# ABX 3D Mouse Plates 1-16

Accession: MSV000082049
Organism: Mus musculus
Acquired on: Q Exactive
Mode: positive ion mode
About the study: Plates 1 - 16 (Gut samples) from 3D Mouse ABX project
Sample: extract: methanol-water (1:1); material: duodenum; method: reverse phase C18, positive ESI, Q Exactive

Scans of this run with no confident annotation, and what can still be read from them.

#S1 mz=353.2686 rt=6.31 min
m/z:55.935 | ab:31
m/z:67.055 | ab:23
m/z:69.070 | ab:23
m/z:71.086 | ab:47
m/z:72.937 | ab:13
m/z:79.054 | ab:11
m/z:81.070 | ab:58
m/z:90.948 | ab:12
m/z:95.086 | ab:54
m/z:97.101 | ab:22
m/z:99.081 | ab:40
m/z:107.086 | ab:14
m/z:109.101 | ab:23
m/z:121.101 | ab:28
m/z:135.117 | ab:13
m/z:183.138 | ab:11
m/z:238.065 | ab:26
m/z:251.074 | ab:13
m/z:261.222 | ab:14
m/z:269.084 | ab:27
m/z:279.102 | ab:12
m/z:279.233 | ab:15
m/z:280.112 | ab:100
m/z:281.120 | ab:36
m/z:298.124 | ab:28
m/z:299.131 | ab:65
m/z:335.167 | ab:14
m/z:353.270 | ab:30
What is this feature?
Best ion formula, uncertain: C21H37O4+. (p = 0.82).
Peak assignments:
- m/z 67.055 C5H7+
- m/z 69.070 C5H9+
- m/z 71.086 C5H11+
- m/z 79.054 C6H7+
- m/z 81.070 C6H9+
- m/z 95.086 C7H11+
- m/z 97.101 C7H13+
- m/z 99.081 C6H11O+
- m/z 107.086 C8H11+
- m/z 109.101 C8H13+
- m/z 121.101 C9H13+
- m/z 135.117 C10H15+
- m/z 183.138 C11H19O2+
- m/z 261.222 C18H29O+ (loss of C3H8O3)
- m/z 279.233 C18H31O2+ (loss of C3H6O2)
- m/z 353.270 C21H37O4+ (precursor)

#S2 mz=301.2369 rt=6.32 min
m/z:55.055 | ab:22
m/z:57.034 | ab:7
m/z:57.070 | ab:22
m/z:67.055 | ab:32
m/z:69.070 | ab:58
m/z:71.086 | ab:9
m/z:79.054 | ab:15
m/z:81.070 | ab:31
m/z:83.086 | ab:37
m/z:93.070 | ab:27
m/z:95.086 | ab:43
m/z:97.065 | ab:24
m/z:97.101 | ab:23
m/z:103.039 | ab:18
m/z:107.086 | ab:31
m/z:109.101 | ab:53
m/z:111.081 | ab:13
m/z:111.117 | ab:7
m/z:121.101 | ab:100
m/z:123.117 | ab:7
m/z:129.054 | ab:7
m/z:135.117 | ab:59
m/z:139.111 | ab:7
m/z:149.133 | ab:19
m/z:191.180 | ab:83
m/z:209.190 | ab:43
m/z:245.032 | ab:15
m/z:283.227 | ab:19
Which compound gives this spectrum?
Tentatively the lipid MG 14:1 (C17H32O4, [M+H]+). (p = 0.54).
Peak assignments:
- m/z 55.055 C4H7+
- m/z 57.034 C3H5O+
- m/z 57.070 C4H9+
- m/z 67.055 C5H7+
- m/z 69.070 C5H9+
- m/z 71.086 C5H11+
- m/z 79.054 C6H7+
- m/z 81.070 C6H9+
- m/z 83.086 C6H11+
- m/z 93.070 C7H9+
- m/z 95.086 C7H11+
- m/z 97.065 C6H9O+
- m/z 97.101 C7H13+
- m/z 103.039 C4H7O3+
- m/z 107.086 C8H11+
- m/z 109.101 C8H13+
- m/z 111.081 C7H11O+
- m/z 111.117 C8H15+
- m/z 121.101 C9H13+
- m/z 123.117 C9H15+
- m/z 129.054 C6H9O3+
- m/z 135.117 C10H15+
- m/z 139.111 C9H15O+
- m/z 149.133 C11H17+
- m/z 191.180 C14H23+
- m/z 209.190 C14H25O+ (loss of C3H8O3)
- m/z 283.227 C17H31O3+ (loss of H2O)

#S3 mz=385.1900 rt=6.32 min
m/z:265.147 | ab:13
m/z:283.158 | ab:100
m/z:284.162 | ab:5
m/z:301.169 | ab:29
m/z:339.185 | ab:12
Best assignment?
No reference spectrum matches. Formula candidates: C17H29N4O4S+ 0.43. Precursor loses CH2O2 to 339.185.

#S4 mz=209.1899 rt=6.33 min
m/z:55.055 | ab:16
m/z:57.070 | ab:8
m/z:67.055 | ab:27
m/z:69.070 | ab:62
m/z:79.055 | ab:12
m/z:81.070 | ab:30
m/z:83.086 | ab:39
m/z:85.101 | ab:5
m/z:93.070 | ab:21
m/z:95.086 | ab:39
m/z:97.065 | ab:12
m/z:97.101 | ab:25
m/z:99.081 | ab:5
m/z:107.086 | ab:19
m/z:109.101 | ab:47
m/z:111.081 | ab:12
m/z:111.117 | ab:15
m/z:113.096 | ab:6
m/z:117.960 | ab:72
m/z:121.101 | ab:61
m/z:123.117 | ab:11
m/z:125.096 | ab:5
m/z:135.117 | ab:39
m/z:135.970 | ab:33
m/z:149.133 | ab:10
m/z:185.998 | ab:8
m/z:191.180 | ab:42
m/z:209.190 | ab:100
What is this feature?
Ion formula C14H25O+; adduct and structure open. (p = 1.00).
Peak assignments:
- m/z 55.055 C4H7+
- m/z 57.070 C4H9+
- m/z 67.055 C5H7+
- m/z 69.070 C5H9+
- m/z 79.055 C6H7+
- m/z 81.070 C6H9+
- m/z 83.086 C6H11+
- m/z 85.101 C6H13+
- m/z 93.070 C7H9+
- m/z 95.086 C7H11+
- m/z 97.065 C6H9O+
- m/z 97.101 C7H13+
- m/z 99.081 C6H11O+
- m/z 107.086 C8H11+
- m/z 109.101 C8H13+
- m/z 111.081 C7H11O+ (loss of C7H14)
- m/z 111.117 C8H15+ (loss of C6H10O)
- m/z 113.096 C7H13O+ (loss of C7H12)
- m/z 121.101 C9H13+ (loss of C5H12O)
- m/z 123.117 C9H15+ (loss of C5H10O)
- m/z 125.096 C8H13O+ (loss of C6H12)
- m/z 135.117 C10H15+ (loss of C4H10O)
- m/z 149.133 C11H17+ (loss of C3H8O)
- m/z 191.180 C14H23+ (loss of H2O)
- m/z 209.190 C14H25O+ (precursor)

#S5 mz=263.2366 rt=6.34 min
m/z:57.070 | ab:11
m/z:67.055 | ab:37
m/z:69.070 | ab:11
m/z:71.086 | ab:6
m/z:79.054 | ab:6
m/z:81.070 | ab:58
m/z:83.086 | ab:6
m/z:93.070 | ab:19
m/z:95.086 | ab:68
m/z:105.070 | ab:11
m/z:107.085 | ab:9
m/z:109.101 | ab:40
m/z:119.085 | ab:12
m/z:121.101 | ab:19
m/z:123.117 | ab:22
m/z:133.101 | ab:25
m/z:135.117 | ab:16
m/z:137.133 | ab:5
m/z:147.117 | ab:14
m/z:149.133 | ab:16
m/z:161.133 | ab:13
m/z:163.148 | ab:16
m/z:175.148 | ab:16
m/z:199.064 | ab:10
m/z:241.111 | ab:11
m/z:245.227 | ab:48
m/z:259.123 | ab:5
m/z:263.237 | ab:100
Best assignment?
Ion formula C18H31O+; adduct and structure open. Class: Fatty Acyls. (p = 1.00).
Peak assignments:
- m/z 57.070 C4H9+
- m/z 67.055 C5H7+
- m/z 69.070 C5H9+
- m/z 71.086 C5H11+
- m/z 79.054 C6H7+
- m/z 81.070 C6H9+
- m/z 83.086 C6H11+
- m/z 93.070 C7H9+
- m/z 95.086 C7H11+
- m/z 105.070 C8H9+
- m/z 107.085 C8H11+
- m/z 109.101 C8H13+
- m/z 119.085 C9H11+
- m/z 121.101 C9H13+
- m/z 123.117 C9H15+
- m/z 133.101 C10H13+
- m/z 135.117 C10H15+
- m/z 137.133 C10H17+
- m/z 147.117 C11H15+
- m/z 149.133 C11H17+
- m/z 161.133 C12H17+
- m/z 163.148 C12H19+
- m/z 175.148 C13H19+ (loss of C5H12O)
- m/z 245.227 C18H29+ (loss of H2O)
- m/z 263.237 C18H31O+ (precursor)

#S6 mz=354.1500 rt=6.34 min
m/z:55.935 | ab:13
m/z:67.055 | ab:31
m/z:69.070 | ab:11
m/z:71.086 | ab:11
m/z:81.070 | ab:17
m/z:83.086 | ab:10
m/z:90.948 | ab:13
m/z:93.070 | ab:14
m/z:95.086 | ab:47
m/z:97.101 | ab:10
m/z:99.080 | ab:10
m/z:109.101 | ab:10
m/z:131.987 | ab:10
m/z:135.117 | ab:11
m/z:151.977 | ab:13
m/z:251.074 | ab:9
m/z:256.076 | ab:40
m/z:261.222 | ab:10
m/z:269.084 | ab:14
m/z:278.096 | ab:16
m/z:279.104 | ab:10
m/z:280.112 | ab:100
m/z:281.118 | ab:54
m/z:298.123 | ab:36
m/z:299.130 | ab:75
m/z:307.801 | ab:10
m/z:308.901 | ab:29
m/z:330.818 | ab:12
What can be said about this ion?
Likely iron adduct ion: FeC18H29NONa+. (p = 0.50)

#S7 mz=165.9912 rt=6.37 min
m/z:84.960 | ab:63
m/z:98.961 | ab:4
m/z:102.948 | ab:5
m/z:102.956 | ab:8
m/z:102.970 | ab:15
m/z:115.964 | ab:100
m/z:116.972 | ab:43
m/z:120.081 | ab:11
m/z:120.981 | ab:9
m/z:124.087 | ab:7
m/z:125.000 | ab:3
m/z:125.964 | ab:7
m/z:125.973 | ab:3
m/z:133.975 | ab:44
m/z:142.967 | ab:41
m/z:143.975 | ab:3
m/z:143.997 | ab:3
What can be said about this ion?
Reads as inorganic or metal-containing ion. (p = 0.80)

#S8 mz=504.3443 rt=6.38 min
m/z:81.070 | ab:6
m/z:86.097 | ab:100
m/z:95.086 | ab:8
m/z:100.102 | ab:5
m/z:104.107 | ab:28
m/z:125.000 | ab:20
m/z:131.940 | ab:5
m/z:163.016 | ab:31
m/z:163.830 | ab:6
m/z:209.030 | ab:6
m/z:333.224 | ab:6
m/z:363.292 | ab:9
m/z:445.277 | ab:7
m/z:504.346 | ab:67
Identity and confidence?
Best ion formula, uncertain: C26H51NO6P+. Class: Glycerophospholipids. (p = 0.84).
Peak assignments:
- m/z 81.070 C6H9+
- m/z 86.097 C5H12N+
- m/z 95.086 C7H11+
- m/z 104.107 C5H14NO+
- m/z 125.000 C2H6O4P+
- m/z 163.016 C5H8O4P+
- m/z 504.346 C26H51NO6P+ (precursor)

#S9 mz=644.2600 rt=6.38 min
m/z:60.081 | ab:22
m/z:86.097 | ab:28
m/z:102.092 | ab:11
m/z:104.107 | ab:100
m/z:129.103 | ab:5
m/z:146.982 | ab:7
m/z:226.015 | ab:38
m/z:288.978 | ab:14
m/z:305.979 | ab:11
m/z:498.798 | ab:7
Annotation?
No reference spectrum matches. Formula: undetermined. Low-mass fragments fit 129.103 C6H13N2O+, 104.107 C5H14NO+, 102.092 C5H12NO+, 86.097 C5H12N+, 60.081 C3H10N+.

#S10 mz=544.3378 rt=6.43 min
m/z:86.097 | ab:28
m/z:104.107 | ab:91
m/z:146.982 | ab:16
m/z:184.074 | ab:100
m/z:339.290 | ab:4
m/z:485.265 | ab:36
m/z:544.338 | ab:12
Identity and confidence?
Tentatively the lipid LPC 20:4 (C28H50NO7P, [M+H]+). (p = 0.60).
Peak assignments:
- m/z 86.097 C5H12N+
- m/z 104.107 C5H14NO+
- m/z 184.074 C5H15NO4P+
- m/z 485.265 C25H42O7P+ (loss of C3H9N)
- m/z 544.338 C28H51NO7P+ (precursor)

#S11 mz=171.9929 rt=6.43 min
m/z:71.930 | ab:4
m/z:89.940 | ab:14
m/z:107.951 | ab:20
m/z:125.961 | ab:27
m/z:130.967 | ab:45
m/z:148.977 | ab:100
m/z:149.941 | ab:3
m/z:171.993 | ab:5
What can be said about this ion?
Reads as inorganic or metal-containing ion. (p = 0.80)

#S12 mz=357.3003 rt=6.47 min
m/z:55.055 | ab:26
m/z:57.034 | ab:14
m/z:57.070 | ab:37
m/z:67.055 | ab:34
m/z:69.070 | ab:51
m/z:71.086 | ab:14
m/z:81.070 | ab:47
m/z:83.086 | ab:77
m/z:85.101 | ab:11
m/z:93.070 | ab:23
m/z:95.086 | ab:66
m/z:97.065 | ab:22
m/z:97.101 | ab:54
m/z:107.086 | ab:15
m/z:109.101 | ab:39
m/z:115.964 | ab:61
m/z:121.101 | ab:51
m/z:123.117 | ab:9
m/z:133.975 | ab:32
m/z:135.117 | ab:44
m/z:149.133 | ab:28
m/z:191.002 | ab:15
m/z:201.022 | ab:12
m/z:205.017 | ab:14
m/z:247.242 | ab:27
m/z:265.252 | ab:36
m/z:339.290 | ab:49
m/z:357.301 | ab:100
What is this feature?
Likely the lipid MG 18:1 (C21H40O4, [M+H]+). (p = 0.88).
Peak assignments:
- m/z 55.055 C4H7+
- m/z 57.034 C3H5O+
- m/z 57.070 C4H9+
- m/z 67.055 C5H7+
- m/z 69.070 C5H9+
- m/z 71.086 C5H11+
- m/z 81.070 C6H9+
- m/z 83.086 C6H11+
- m/z 85.101 C6H13+
- m/z 93.070 C7H9+
- m/z 95.086 C7H11+
- m/z 97.065 C6H9O+
- m/z 97.101 C7H13+
- m/z 107.086 C8H11+
- m/z 109.101 C8H13+
- m/z 121.101 C9H13+
- m/z 123.117 C9H15+
- m/z 135.117 C10H15+
- m/z 149.133 C11H17+
- m/z 247.242 C18H31+
- m/z 265.252 C18H33O+ (loss of C3H8O3)
- m/z 339.290 C21H39O3+ (loss of H2O)
- m/z 357.301 C21H41O4+ (precursor)

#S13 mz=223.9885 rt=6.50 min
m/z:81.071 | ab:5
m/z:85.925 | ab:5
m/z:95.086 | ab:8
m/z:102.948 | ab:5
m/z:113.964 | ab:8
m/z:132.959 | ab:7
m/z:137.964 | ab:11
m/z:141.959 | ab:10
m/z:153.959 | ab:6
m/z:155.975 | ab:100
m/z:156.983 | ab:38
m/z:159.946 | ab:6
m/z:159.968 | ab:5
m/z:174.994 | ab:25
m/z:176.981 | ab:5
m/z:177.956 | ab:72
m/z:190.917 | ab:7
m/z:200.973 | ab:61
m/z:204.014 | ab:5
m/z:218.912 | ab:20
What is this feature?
Reads as inorganic or metal-containing ion. (p = 0.80)

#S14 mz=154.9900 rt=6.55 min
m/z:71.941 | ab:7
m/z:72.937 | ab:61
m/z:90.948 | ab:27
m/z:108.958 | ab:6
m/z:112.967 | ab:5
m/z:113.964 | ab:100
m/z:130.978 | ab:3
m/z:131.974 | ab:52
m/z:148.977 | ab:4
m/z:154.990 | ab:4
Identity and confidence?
Reads as inorganic or metal-containing ion. (p = 0.80)

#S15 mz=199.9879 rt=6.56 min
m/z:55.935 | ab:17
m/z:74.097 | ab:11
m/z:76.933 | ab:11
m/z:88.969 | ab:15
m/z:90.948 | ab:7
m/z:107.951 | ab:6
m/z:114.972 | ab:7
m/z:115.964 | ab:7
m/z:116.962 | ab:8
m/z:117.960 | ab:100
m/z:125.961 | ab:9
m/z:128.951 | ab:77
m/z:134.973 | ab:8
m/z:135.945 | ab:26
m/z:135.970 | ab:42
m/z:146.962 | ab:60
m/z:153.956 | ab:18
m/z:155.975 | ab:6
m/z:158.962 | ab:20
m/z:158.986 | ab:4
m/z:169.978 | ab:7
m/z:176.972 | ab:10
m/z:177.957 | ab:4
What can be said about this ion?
Reads as inorganic or metal-containing ion. (p = 0.80)

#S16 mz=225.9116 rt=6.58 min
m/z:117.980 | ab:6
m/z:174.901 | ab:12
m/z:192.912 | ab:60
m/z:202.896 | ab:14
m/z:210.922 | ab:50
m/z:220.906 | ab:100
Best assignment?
Reads as inorganic or metal-containing ion. (p = 0.80)

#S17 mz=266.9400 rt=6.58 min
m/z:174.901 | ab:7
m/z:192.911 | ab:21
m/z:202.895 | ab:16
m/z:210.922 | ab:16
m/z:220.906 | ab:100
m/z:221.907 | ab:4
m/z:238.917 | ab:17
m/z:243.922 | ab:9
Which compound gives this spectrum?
Reads as inorganic or metal-containing ion. (p = 0.80)

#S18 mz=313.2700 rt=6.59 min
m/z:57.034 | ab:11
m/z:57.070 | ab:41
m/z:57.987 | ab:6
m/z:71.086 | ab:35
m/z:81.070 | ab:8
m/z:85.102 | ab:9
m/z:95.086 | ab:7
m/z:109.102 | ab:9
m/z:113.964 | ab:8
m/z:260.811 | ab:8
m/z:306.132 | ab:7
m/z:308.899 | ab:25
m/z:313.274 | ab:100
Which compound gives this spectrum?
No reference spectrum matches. Formula: undetermined. Low-mass fragments fit 109.102 C8H13+, 95.086 C7H11+, 85.102 C6H13+, 81.070 C6H9+, 71.086 C5H11+, 57.070 C4H9+, 57.034 C3H5O+.

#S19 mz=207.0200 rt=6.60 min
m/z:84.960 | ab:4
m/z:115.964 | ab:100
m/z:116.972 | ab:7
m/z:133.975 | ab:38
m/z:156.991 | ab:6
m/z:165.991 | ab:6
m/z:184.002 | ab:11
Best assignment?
Reads as inorganic or metal-containing ion. This scan alone may not settle the call. (p = 0.78)
